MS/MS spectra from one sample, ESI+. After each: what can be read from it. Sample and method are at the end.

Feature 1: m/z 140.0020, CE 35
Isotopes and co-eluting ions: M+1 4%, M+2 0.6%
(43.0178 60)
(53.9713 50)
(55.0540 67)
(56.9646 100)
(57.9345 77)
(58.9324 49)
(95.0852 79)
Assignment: Reads as inorganic or metal-containing ion. A better scan would help confirm this. (p = 0.78). Retention time: 660 s.

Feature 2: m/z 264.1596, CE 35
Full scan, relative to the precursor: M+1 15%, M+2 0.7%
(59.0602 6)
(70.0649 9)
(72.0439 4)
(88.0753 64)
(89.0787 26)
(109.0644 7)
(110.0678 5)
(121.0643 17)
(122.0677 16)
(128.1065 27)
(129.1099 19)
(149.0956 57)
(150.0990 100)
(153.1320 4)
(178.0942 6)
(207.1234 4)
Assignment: Ion C15H22NO3+, likely [M+H]+ of C15H21NO3; structure open. (p = 0.96). Retention time: 664 s.
Annotated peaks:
  70.0649 C4H8N+
  72.0439 C3H6NO+
  88.0753 C4H10NO+
  109.0644 C7H9O+
  121.0643 C8H9O+
  128.1065 C7H14NO+
  149.0956 C10H13O+
Candidates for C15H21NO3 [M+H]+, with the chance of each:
  1-(4-methoxyphenyl)-2-methyl-2-morpholin-4-ylpropan-1-one, COc1ccc(C(=O)C(C)(C)N2CCOCC2)cc1 (0.27)
  1-(3-methoxyphenyl)-2-methyl-2-morpholin-4-ylpropan-1-one, COc1cccc(C(=O)C(C)(C)N2CCOCC2)c1 (0.05)
  2-(4-methoxyphenyl)-2-methyl-1-morpholin-4-ylpropan-1-one, COc1ccc(C(C)(C)C(=O)N2CCOCC2)cc1 (0.04)
  none of these (0.64)

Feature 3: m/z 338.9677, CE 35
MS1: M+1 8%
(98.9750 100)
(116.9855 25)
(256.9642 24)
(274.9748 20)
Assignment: Reads as inorganic or metal-containing ion. (p = 0.80). Retention time: 663 s.

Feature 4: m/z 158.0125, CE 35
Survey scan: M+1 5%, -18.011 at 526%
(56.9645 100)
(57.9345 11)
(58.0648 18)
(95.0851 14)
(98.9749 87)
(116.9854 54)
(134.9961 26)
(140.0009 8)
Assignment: Reads as inorganic or metal-containing ion. (p = 0.80). Retention time: 663 s.

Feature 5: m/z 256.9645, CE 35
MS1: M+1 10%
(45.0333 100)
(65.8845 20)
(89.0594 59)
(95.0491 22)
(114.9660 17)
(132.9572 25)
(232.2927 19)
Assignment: By mass alone: 45.0333 C2H5O+. Retention time: 663 s.

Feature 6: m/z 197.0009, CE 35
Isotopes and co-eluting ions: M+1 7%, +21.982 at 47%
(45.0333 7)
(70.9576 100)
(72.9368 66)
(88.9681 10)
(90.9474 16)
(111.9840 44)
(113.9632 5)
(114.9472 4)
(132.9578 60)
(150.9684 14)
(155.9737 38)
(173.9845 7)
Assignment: Reads as inorganic or metal-containing ion. (p = 0.80). Retention time: 661 s.

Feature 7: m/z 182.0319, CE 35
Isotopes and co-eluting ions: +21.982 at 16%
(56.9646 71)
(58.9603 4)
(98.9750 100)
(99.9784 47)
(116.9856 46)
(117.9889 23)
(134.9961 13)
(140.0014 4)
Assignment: Reads as inorganic or metal-containing ion. (p = 0.80). Retention time: 661 s.

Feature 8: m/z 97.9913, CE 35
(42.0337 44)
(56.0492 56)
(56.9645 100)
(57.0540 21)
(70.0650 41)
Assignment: Not annotated. Retention time: 662 s.

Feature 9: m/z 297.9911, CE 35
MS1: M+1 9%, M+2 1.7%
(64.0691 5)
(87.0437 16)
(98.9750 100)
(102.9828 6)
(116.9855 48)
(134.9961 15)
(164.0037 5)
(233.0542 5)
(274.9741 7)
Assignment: Reads as inorganic or metal-containing ion. (p = 0.80). Retention time: 664 s.

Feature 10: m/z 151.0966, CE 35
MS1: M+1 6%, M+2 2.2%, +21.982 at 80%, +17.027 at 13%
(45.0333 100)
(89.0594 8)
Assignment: Likely Triethylene glycol, OCCOCCOCCO (C6H14O4, [M+H]+). Likely class: Organooxygen compounds. (p = 0.77). Retention time: 662 s.
Annotated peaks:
  45.0333 C2H5O+
  89.0594 C4H9O2+ (*CCOCCO)
Candidates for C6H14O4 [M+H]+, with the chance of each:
  Triethylene glycol, OCCOCCOCCO (0.77)
  none of these (0.23)

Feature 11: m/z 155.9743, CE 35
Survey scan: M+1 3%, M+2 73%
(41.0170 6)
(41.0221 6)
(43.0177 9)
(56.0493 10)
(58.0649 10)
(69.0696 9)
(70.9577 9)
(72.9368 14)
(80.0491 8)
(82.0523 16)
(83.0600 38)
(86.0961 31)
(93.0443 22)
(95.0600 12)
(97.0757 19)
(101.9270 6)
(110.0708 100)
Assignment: Not annotated. Retention time: 663 s.

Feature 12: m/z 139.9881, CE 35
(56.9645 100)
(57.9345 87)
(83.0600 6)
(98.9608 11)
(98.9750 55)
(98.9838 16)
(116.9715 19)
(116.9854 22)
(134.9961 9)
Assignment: Reads as inorganic or metal-containing ion. (p = 0.80) The spectrum may be mixed. Retention time: 663 s.

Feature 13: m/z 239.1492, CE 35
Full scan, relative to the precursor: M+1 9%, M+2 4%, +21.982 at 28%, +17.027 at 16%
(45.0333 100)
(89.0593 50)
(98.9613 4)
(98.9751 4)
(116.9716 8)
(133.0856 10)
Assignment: [M+H]+ of C10H22O6; probably pentaethylene glycol, OCCOCCOCCOCCOCCO or a near isomer. Likely class: Organooxygen compounds. (p = 0.79). Retention time: 661 s.
Annotated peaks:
  45.0333 C2H5O+
  89.0593 C4H9O2+
  133.0856 C6H13O3+
Candidates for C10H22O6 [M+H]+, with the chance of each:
  pentaethylene glycol, OCCOCCOCCOCCOCCO (0.48)
  none of these (0.52)

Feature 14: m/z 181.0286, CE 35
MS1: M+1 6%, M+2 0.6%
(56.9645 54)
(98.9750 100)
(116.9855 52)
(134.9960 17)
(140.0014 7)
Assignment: Reads as inorganic or metal-containing ion. (p = 0.80). Retention time: 661 s.

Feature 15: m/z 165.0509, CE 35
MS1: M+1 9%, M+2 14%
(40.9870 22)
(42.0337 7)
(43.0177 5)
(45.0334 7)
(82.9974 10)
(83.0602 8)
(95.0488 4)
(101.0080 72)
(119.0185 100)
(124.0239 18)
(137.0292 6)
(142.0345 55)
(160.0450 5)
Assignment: Likely magnesium adduct ion: MgC6H9N2O2+. (p = 0.65). Retention time: 663 s.

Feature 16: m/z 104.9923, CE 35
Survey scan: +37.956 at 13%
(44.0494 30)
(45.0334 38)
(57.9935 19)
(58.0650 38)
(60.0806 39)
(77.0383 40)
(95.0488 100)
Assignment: Unassigned. Retention time: 662 s.

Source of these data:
Source: Homo sapiens
Instrument: Thermo Orbitrap Fusion Lumos Tribrid
Study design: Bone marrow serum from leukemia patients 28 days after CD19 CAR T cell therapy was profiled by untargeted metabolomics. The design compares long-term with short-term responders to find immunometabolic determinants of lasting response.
Method: HILIC positive
Clinical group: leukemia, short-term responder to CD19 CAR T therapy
Time: day 28 after CAR T infusion
Material: bone marrow serum
Treatment: CD19 CAR T cell therapy
Project: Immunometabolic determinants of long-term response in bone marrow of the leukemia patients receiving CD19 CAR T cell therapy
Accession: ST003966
